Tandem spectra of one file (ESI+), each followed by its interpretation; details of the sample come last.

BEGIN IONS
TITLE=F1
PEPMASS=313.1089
79.0534 7 C6H7+
93.0694 11 C7H9+
95.0836 7 C7H11+
105.0720 6
107.0860 10 C8H11+
109.1019 6
119.0838 4 C9H11+
121.0656 7 C8H9O+
121.0978 5
133.0998 5 C10H13+
137.0586 6 C8H9O2+
145.0631 5 C10H9O+
145.0996 4 C11H13+
149.0951 4 C10H13O+
154.0746 5
161.1032 5
207.0837 6
253.0872 100 C16H13O3+ loss of C2H4O2
254.0903 16
255.0948 4
275.1995 7
276.2073 4
295.1028 5
305.1324 4
END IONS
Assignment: Ion formula probably C18H17O5+. Confidence 0.63. It comes off at 282 s.

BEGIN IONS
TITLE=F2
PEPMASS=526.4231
95.0850 1 C7H11+
113.0589 1 C6H9O2+
114.0904 7 C6H12NO+
139.0742 1 C8H11O2+
140.1449 3
147.0486 1
149.0597 1 C9H9O2+
157.1704 1 C9H21N2+
177.0951 1
197.1642 1 C11H21N2O+
199.1805 11 C11H23N2O+
200.1845 1
216.2082 5
235.1314 1 C14H19O3+
267.1204 1 C14H19O5+
269.1044 1
297.1072 1
331.0847 1
339.1503 1
378.3015 2
467.3838 8 C27H51N2O4+ loss of C2H5NO
468.3965 2
508.4143 8 C29H54N3O4+ loss of H2O
509.4109 1
510.4165 2
523.3312 2
524.3033 1
526.4250 100 C29H56N3O5+ precursor
END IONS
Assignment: Ion formula probably C29H56N3O5+. This scan alone may not settle the call. Confidence 0.70. It comes off at 286 s.

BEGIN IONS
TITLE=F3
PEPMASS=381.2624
95.0846 3
109.1026 3 C8H13+
121.0625 2
123.1158 3
143.0881 2
149.1322 2 C11H17+
159.1158 6 C12H15+
172.1158 2
173.1288 2
174.1382 2
179.1059 2 C11H15O2+
249.1125 4
269.1041 2
319.2465 2 C17H35O5+ loss of C3H3Na
363.2499 12 C20H36NaO4+ loss of H2O
364.2513 4
379.2436 8
381.2619 100 C20H38NaO5+ precursor
END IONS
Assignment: Ion formula probably C20H38NaO5+. This scan alone may not settle the call. Confidence 0.69. It comes off at 286 s.

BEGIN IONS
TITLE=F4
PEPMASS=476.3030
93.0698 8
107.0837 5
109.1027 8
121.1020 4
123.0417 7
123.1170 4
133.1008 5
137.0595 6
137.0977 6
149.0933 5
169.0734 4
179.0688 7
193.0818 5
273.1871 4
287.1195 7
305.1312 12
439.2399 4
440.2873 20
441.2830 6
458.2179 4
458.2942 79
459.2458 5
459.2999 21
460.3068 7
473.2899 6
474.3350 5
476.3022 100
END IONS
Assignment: Ion formula probably C27H42NO6+. It comes off at 287 s.

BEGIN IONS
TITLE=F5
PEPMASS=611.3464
150.0908 42 C9H12NO+
168.1028 100 C9H14NO2+
169.1050 14
195.1020 6 C11H15O3+
233.1652 8 C14H21N2O+
275.1756 34
276.1804 7
277.1543 4 C15H21N2O3+
293.1849 52 C16H25N2O3+
294.1901 19
295.1941 4
383.2110 13
383.2794 6
594.3005 4
609.3089 4
611.3382 8 C33H47N4O7+ precursor
END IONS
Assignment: Ion C33H47N4O7+, likely [M+H]+ of C33H46N4O7; structure open. Likely class: Tetrapyrroles and derivatives. Confidence 0.81. It comes off at 290 s.

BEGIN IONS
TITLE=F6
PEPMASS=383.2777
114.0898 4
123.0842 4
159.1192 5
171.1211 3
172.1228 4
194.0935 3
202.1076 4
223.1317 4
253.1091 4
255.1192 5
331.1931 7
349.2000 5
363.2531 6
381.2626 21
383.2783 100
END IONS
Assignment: Ion formula probably C22H39O5+. This scan alone may not settle the call. It comes off at 301 s.

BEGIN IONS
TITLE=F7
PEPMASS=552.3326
123.0819 1 C8H11O+
181.0828 2
197.0797 1 C10H13O4+
241.0894 1
265.1414 1 C15H21O4+
283.1105 1 C21H15O+
291.1965 1 C18H27O3+
386.2747 3
404.2896 2
516.3080 3 C33H42NO4+ loss of 2 H2O
534.3257 33 C33H44NO5+ loss of H2O
535.3293 10
536.3271 2
549.3404 1
552.3349 100 C33H46NO6+ precursor
END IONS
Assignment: Ion formula probably C33H46NO6+. Confidence 0.82. It comes off at 311 s.

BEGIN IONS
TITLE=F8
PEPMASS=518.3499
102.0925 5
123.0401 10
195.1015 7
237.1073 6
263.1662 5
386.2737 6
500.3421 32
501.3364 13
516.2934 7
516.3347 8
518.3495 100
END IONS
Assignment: Ion formula probably C30H48NO6+. This scan alone may not settle the call. It comes off at 311 s.

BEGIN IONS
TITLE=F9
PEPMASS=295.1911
81.0707 11 C6H9+
91.0550 8 C7H7+
102.0947 6
105.0694 10 C8H9+
109.0638 6 C7H9O+
109.1003 6 C8H13+
135.0806 8 C9H11O+
137.0590 100 C8H9O2+
138.0655 5
144.0808 15
147.1152 8 C11H15+
151.1137 6
161.0957 8 C11H13O+
163.1100 9 C11H15O+
179.1089 5
237.1121 7 C13H17O4+ loss of C4H10
END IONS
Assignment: Ion C17H27O4+, likely [M+H]+ of C17H26O4; structure open. Confidence 0.81. It comes off at 316 s.

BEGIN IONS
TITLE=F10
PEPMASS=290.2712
88.0757 21 C4H10NO+
105.0687 4 C8H9+
107.0854 5 C8H11+
118.0881 11
121.1038 5
122.0790 5 C4H12NO3+
144.0810 5
242.2491 100 C15H32NO+ loss of CH4O2
243.2529 9
272.2585 6 C16H34NO2+ loss of H2O
290.2695 29 C16H36NO3+ precursor
END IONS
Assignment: Ion formula probably C16H36NO3+. This scan alone may not settle the call. Confidence 0.74. It comes off at 321 s.
Possible structures for C16H35NO3 [M+H]+ (probability): N,N-bis(2-hydroxyethyl)dodecan-1-amine oxide, CCCCCCCCCCCC[N+]([O-])(CCO)CCO: 0.25; other: 0.75

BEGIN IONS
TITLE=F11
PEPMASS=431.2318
91.0540 5 C7H7+
107.0863 8 C8H11+
117.0698 5 C9H9+
120.0805 27 C8H10N+
133.0644 100 C9H9O+
134.0678 9
136.0614 5
152.1072 15 C9H14NO+
429.2804 10
END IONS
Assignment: Ion formula probably C27H31N2O3+. Confidence 0.61. It comes off at 331 s.
Possible structures for C27H30N2O3 [M+H]+ (probability): Cc1cc(C)cc(C(=O)NC(Cc2ccccc2)C(=O)NC(CO)Cc2ccccc2)c1 (in silico): 0.11; other: 0.89

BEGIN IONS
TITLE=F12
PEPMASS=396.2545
81.0706 4 C6H9+
98.9843 7 H4O4P+
119.0833 4 C9H11+
155.0099 4 C3H8O5P+
209.0815 7
224.2386 100 C15H30N+
225.2401 14
237.1092 5
242.2517 16
396.2548 6
END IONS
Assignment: Ion formula probably C18H39NO6P+. This scan alone may not settle the call. Confidence 0.70. It comes off at 341 s.

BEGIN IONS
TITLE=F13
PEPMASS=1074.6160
342.1865 6
344.1891 4
374.2187 6
473.2792 4
489.2064 4
489.2519 14
490.2598 6
491.2677 4
560.3274 9
588.3212 20
589.3239 6
602.3469 4
701.4075 12
702.4079 13
703.4095 3
733.4271 9
848.4399 12
849.4428 5
897.5360 6
898.5433 8
933.5323 5
961.5322 25
962.5234 18
963.5345 4
1010.6341 10
1046.6415 5
1047.5972 3 C55H83N8O10S+ loss of HCN
1074.6150 100
END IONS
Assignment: [M+H]+ of C56H83N9O10S; a weak lead is CCC(C)C1N=C(O)C(CC(C)C)N=C(O)C(CC[S+](C)[O-])N=C(O)C(C(C)CC)N=C(O)C(C(C)C)N=C(O)C(Cc2ccccc2)N=C(O)C(Cc2ccccc2)N=C(O)C2CCCN2C(=O)C2CCCN2C1=O or something close to it. Likely class: Carboxylic acids and derivatives. Confidence 0.52. It comes off at 360 s.
Possible structures for C56H83N9O10S [M+H]+ (probability): CCC(C)C1N=C(O)C(CC(C)C)N=C(O)C(CC[S+](C)[O-])N=C(O)C(C(C)CC)N=C(O)C(C(C)C)N=C(O)C(Cc2ccccc2)N=C(O)C(Cc2ccccc2)N=C(O)C2CCCN2C(=O)C2CCCN2C1=O: 0.45; Cyclolinopeptide C, CCC(C)C1NC(=O)C(CC[S+](C)[O-])NC(=O)C(C(C)CC)NC(=O)C(C(C)C)NC(=O)C(Cc2ccccc2)NC(=O)C(Cc2ccccc2)NC(=O)C2CCCN2C(=O)C2CCCN2C(=O)C(C(C)CC)NC1=O: 0.09; other: 0.46

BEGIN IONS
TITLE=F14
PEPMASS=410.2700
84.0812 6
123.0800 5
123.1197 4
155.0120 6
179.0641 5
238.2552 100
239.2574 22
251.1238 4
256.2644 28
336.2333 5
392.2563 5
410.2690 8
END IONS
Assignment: The ion is C19H41NO6P+. It comes off at 361 s.

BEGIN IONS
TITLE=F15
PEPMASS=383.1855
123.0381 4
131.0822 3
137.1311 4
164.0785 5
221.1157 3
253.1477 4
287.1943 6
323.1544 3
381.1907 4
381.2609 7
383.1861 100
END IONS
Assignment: Ion formula probably C21H28NaO5+. This scan alone may not settle the call. It comes off at 366 s.

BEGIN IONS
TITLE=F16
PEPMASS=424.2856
98.9847 6 H4O4P+
155.0107 7
252.2698 100 C17H34N+
253.2717 24
270.2830 22
271.2818 5
350.2479 5 C17H37NO4P+ loss of C3H6O2
406.2721 7 C20H41NO5P+ loss of H2O
END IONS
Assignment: Likely the lipid LPE O-15:1 (C20H42NO6P, [M+H]+). This scan alone may not settle the call. Confidence 0.80. It comes off at 376 s.

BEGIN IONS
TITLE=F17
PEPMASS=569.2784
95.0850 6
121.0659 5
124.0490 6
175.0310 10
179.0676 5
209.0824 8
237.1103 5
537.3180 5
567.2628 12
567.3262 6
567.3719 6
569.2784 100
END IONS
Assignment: Ion formula probably C33H37N4O5+. This scan alone may not settle the call. It comes off at 389 s.

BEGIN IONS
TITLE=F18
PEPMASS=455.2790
95.0835 5 C7H11+
97.0634 7 C6H9O+
98.9832 29 H4O4P+
109.0658 6 C7H9O+
123.0426 8 C7H7O2+
137.1313 7 C10H17+
155.0109 100
163.1498 6
179.1040 5 C11H15O2+
193.1185 5
197.0815 5 C10H13O4+
229.0492 7
267.1286 7
281.1376 5
302.2011 6
397.2005 11 C17H34O8P+ loss of C4H10
453.2099 7
END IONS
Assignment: Ion C21H44O8P+, likely [M+H]+ of C21H43O8P; structure open. Likely class: Glycerophospholipids. Confidence 0.92. It comes off at 392 s.

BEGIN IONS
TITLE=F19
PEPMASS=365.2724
105.0686 3 C8H9+
121.0610 4
123.0438 5 C7H7O2+
123.0779 3
123.1137 3
125.0970 4 C8H13O+
165.0907 4 C10H13O2+
165.1260 5 C11H17O+
307.1506 4
319.2678 5
347.2226 4
347.2595 29 C22H35O3+ loss of H2O
363.2573 5
365.2708 100 C22H37O4+ precursor
END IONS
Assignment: Ion formula probably C22H37O4+. This scan alone may not settle the call. Confidence 0.78. It comes off at 399 s.

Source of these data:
Organism: Ceratotherium simum simum
Acquired on: maXis
Preparation in this study: Fecal samples extracted with methanol; C18 reversed-phase UHPLC on Bruker maXis QTOF, positive mode LC-MS/MS.
Run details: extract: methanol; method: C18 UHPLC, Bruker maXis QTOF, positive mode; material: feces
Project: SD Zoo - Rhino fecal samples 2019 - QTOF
